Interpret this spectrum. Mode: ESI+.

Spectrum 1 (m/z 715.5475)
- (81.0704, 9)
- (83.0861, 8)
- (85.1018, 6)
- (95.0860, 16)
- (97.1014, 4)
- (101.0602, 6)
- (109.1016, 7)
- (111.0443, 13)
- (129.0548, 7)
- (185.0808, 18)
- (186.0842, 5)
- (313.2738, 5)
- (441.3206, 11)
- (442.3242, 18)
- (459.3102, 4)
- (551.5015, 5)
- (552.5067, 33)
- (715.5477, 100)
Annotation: No confident formula. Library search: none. Retention time: 12.8 min.

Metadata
Acquired on: Q Exactive
Run type: standard
Material: standard isodomoic acid A
Method: Q Exactive, positive mode, top5 DDA
Project: Pseudonitzschia Cell Extracts 191228
Repository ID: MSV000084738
